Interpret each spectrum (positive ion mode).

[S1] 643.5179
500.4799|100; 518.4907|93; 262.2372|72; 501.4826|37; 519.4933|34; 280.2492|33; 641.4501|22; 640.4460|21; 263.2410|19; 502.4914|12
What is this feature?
Best ion formula, uncertain: C36H72N2O5P+. Another ion of the same compound would help confirm this. Elutes at 573 s.

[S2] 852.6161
184.0518|100; 667.6021|82 [C45H79O3+]; 668.6071|42; 850.6747|9; 852.6159|9 [precursor]; 669.6115|8; 665.5900|7; 185.0531|7; 113.1041|6; 428.3092|5
Best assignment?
Best ion formula, uncertain: C48H87NO9P+. (p = 0.52). Elutes at 575 s.

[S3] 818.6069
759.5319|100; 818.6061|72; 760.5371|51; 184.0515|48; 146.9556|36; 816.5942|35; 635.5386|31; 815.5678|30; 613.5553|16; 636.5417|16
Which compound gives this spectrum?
Mass differences fit C3H9N to 759.5319. Elutes at 576 s.

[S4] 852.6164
184.0515|100; 667.6011|83 [C45H79O3+]; 668.6061|43; 852.6214|14 [precursor]; 669.6072|11; 850.6790|11; 428.3068|8; 185.0555|7; 85.0674|7; 665.5921|6
What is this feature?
Best ion formula, uncertain: C48H87NO9P+. (p = 0.52). Elutes at 576 s.

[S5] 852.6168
184.0510|100 [C12H8O2+•]; 667.6021|71 [C45H79O3+]; 668.6070|41; 850.6780|10; 669.6058|9; 85.0668|8; 546.1846|8; 428.3124|7 [C20H47NO6P+]; 687.4896|6; 185.0558|6
Best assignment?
Best ion formula, uncertain: C48H87NO9P+. (p = 0.52). Elutes at 579 s.

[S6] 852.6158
184.0516|100; 667.6027|82 [C45H79O3+]; 668.6062|39; 850.6704|12; 669.6148|10; 85.0665|9; 546.1885|8; 185.0546|6; 687.4898|5; 665.5902|4
Identity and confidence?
Best ion formula, uncertain: C48H87NO9P+. (p = 0.52). Elutes at 580 s.

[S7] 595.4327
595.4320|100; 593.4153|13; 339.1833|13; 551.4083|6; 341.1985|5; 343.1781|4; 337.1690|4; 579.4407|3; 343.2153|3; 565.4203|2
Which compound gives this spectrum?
Mass differences fit CH2O to 565.4203. Elutes at 586 s.

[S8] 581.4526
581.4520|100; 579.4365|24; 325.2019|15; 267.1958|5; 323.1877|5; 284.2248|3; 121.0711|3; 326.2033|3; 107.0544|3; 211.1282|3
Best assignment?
Formula candidates: C33H61N2O6+ 0.09. Elutes at 592 s.

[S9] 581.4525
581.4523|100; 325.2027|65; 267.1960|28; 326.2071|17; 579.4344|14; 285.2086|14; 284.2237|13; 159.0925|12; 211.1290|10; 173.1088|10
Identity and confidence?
No annotation. Elutes at 594 s.

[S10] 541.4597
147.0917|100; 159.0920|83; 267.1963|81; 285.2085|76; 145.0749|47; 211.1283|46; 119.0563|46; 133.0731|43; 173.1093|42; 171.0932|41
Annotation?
Not annotated. Elutes at 595 s.

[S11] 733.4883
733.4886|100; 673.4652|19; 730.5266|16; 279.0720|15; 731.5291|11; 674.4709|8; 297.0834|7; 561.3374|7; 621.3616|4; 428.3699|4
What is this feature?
Mass differences fit C2H4O2 to 673.4652. Elutes at 595 s.

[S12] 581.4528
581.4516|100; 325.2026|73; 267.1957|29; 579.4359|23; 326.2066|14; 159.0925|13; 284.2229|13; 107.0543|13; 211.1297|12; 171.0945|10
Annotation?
No confident match or formula. Elutes at 596 s.

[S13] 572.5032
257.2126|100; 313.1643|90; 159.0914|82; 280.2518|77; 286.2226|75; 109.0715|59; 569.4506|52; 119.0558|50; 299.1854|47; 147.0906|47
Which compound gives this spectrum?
No annotation. Elutes at 604 s.

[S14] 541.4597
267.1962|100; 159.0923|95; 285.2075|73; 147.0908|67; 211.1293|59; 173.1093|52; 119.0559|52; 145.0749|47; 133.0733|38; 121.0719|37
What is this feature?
No annotation. Elutes at 606 s.

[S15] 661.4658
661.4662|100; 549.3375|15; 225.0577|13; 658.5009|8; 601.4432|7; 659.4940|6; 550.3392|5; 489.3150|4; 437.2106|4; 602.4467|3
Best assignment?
Best ion formula, uncertain: C37H66NaO8+. Elutes at 611 s.

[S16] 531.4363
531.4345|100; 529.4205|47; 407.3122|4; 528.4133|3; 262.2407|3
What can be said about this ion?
Formula candidates: C29H59N2O6+ 0.27. Elutes at 611 s.

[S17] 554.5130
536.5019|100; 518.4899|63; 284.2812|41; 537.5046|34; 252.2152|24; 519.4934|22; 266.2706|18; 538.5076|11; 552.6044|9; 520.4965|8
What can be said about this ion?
Mass differences fit H2O to 536.5019, 2 H2O to 518.4899. Elutes at 611 s.

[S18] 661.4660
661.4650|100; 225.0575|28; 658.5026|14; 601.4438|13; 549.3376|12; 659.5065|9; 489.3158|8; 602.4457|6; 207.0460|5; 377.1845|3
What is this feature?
Best ion formula, uncertain: C37H66NaO8+. Elutes at 612 s.

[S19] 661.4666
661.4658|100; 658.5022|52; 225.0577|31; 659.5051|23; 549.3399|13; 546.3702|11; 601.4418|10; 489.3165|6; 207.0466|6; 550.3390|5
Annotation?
Best ion formula, uncertain: C37H66NaO8+. Elutes at 616 s.

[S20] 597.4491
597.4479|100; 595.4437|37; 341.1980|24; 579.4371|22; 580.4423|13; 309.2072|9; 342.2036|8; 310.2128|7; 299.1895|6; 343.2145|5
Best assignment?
Mass differences fit H2O to 579.4371. Elutes at 617 s.

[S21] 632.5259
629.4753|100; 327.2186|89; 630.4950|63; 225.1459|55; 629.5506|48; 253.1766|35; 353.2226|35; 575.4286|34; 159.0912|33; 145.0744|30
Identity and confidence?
Unknown. Elutes at 622 s.

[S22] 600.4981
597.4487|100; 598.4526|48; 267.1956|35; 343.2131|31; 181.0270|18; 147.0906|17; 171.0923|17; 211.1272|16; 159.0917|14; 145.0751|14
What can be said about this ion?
Unassigned. Elutes at 623 s.

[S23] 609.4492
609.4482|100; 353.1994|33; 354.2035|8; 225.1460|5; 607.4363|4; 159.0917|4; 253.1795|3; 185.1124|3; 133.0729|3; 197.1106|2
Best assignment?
Unassigned. Elutes at 625 s.

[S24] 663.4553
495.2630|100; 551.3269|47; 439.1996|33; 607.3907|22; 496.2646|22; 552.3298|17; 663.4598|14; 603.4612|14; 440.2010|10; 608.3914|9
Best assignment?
Best ion formula, uncertain: C42H64O4P+. The call may need more than this one scan. Elutes at 663 s.

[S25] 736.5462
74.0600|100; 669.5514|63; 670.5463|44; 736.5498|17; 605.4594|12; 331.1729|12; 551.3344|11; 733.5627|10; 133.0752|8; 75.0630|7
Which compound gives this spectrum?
Fragments with one fitting formula: 74.0600 C3H8NO+. Elutes at 663 s.

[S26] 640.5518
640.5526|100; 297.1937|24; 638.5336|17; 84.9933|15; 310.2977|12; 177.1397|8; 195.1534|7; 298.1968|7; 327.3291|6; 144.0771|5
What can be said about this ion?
Fragments with one fitting formula: 144.0771 C5H10N3O2+. Elutes at 665 s.

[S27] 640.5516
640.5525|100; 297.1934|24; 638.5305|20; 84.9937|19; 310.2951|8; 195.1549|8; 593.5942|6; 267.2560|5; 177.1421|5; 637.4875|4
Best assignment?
Unassigned. Elutes at 666 s.

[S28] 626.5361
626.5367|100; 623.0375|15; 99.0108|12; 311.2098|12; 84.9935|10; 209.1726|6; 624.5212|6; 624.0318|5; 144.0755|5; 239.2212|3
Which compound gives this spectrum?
Unassigned. Elutes at 684 s.

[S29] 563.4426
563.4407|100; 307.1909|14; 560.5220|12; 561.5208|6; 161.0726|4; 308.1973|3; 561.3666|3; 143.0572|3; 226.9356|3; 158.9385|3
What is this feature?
No confident match or formula. Elutes at 697 s.

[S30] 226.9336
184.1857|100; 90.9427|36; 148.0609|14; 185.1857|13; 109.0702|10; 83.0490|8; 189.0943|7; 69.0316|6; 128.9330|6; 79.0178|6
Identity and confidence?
Likely inorganic or metal-containing ion. This scan alone may not settle the call. (p = 0.78). Elutes at 731 s.

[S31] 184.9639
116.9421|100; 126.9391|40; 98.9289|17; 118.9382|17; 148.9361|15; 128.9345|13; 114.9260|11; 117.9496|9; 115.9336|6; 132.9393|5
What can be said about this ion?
Likely inorganic or metal-containing ion. (p = 0.80). Elutes at 737 s.

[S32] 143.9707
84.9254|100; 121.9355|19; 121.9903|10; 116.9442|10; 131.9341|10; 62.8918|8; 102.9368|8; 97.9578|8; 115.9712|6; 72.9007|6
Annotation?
Likely inorganic or metal-containing ion. (p = 0.80). Elutes at 741 s.

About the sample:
Sample origin: Lobophytum sp.
Instrument: maXis
Material: soft coral extract
Dataset: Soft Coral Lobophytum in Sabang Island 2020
Tags: Soft Coral, Diterpene, Cembranoids
Repository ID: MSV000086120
